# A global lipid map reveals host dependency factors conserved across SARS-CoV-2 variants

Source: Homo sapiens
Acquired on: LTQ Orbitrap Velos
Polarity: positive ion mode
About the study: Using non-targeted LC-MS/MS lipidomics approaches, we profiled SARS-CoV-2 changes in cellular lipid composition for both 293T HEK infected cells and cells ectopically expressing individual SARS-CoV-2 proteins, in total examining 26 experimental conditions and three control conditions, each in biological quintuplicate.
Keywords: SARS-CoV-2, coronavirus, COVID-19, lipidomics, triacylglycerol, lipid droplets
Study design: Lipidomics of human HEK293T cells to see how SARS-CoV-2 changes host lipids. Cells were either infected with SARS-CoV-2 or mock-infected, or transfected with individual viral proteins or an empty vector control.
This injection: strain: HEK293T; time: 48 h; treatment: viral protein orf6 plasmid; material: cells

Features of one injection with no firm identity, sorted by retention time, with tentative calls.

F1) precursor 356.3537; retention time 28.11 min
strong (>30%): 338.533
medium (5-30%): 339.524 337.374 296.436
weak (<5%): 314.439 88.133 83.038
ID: Best ion formula, uncertain: C22H46NO2+. A better scan would help confirm this. Some main peaks are unassigned, so the spectrum may be mixed.

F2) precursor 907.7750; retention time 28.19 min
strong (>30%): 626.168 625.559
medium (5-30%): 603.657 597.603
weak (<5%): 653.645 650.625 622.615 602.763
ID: Ion formula C57H104NaO6+; adduct and structure open. A better scan would help confirm this.

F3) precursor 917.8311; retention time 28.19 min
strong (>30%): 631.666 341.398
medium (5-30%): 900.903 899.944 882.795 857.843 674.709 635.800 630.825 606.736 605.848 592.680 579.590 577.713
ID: Best ion formula, uncertain: C57H109N2O6+. This ion alone may not settle the call.

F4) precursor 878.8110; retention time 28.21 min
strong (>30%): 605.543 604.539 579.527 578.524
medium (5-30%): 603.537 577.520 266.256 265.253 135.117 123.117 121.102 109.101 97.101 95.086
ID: Best ion formula, uncertain: C55H106NO6+. The selected precursor is its M+2 isotope peak.

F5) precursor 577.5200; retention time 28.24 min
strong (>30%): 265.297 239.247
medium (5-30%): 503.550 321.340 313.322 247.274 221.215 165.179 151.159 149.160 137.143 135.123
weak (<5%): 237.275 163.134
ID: Ion formula C37H69O4+; adduct and structure open. A better scan would help confirm this. Some main peaks are unassigned, so the spectrum may be mixed.

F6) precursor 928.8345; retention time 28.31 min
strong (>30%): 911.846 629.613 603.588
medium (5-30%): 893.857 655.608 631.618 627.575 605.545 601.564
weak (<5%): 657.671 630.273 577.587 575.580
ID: Ion formula C59H110NO6+; adduct and structure open. A better scan would help confirm this.

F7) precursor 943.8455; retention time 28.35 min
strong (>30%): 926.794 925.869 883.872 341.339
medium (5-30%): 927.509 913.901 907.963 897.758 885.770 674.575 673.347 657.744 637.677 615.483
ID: Best ion formula, uncertain: C59H111N2O6+. This ion alone may not settle the call.

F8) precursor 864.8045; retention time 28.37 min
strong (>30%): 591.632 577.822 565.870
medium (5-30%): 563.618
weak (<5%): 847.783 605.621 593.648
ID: Best ion formula, uncertain: C54H106NO6+. Some main peaks are unassigned, so the spectrum may be mixed.

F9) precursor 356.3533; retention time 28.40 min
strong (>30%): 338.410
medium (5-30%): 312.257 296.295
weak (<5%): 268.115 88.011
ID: Ion formula C22H46NO2+; adduct and structure open. Some main peaks are unassigned, so the spectrum may be mixed.

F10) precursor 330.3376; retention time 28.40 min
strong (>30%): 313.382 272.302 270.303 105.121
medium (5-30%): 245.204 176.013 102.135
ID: Best ion formula, uncertain: C20H44NO2+. Some main peaks are unassigned, so the spectrum may be mixed.

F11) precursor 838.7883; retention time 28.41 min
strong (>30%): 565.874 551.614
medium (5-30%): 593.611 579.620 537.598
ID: Best ion formula, uncertain: C52H104NO6+. Some main peaks are unassigned, so the spectrum may be mixed.

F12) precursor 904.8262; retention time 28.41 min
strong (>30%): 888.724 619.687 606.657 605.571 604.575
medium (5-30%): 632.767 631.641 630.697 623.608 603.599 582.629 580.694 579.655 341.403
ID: Best ion formula, uncertain: C57H108NO6+. The selected precursor is its M+2 isotope peak.

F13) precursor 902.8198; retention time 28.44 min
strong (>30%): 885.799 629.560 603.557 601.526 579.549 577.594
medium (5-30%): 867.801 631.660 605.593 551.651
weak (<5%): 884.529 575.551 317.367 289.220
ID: Ion formula C57H108NO6+; adduct and structure open.

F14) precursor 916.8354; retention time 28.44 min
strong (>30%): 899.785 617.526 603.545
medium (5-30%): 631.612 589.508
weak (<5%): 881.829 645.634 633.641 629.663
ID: Ion formula C58H110NO6+; adduct and structure open. A better scan would help confirm this.

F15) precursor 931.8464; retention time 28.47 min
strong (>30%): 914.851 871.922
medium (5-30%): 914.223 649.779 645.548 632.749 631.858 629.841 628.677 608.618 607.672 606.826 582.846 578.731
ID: Best ion formula, uncertain: C58H111N2O6+. This ion alone may not settle the call. Some main peaks are unassigned, so the spectrum may be mixed.

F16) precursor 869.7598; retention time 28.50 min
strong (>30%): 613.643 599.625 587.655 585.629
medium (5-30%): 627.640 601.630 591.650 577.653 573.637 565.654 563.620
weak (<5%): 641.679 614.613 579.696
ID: Ion formula C54H102NaO6+; adduct and structure open. A better scan would help confirm this.

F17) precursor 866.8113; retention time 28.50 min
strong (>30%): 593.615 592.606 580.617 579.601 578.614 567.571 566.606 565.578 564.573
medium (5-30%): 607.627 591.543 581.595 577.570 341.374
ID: Best ion formula, uncertain: C54H106NO6+. The selected precursor is its M+2 isotope peak.

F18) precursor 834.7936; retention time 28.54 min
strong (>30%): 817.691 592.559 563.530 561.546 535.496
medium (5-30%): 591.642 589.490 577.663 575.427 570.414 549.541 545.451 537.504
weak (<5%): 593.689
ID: Best ion formula, uncertain: C53H104NO5+.

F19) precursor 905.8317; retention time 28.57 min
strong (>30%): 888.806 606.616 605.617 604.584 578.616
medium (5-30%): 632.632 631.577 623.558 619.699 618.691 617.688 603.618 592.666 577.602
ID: Best ion formula, uncertain: C56H109N2O6+. This ion alone may not settle the call.

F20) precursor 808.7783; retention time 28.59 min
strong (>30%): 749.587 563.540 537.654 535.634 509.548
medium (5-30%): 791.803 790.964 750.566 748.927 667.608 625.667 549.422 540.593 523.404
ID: Best ion formula, uncertain: C51H102NO5+.

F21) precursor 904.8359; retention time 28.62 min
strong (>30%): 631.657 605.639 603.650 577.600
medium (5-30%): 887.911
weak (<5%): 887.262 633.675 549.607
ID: Ion formula C57H110NO6+; adduct and structure open. A better scan would help confirm this.

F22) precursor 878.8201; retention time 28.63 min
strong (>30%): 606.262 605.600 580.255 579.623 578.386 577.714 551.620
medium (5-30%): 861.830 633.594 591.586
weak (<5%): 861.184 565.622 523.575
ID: Best ion formula, uncertain: C55H108NO6+.

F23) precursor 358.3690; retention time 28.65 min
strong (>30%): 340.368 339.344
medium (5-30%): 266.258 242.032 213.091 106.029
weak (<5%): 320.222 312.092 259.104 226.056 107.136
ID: Best ion formula, uncertain: C22H48NO2+. A better scan would help confirm this. Some main peaks are unassigned, so the spectrum may be mixed.

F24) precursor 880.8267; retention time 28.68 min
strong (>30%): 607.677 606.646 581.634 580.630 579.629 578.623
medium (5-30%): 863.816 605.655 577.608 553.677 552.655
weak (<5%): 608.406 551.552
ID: Best ion formula, uncertain: C55H108NO6+. The selected precursor is its M+2 isotope peak.

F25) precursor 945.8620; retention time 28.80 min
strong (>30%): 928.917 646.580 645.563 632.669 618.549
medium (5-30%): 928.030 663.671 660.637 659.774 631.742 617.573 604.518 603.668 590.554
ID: Best ion formula, uncertain: C59H113N2O6+. This ion alone may not settle the call.

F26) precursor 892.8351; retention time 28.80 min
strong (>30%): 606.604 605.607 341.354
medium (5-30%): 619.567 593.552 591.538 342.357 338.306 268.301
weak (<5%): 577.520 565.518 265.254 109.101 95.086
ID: Ion formula C56H110NO6+; adduct and structure open.

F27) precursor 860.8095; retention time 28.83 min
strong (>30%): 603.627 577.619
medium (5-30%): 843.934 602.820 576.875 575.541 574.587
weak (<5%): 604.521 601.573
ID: Best ion formula, uncertain: C55H106NO5+.

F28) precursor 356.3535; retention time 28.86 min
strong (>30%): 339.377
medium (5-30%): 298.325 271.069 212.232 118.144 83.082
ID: Ion formula C22H46NO2+; adduct and structure open. Some main peaks are unassigned, so the spectrum may be mixed.

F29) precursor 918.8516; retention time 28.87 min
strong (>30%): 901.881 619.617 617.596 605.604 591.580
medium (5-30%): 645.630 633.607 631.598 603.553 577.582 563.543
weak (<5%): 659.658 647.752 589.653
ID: Best ion formula, uncertain: C58H112NO6+.
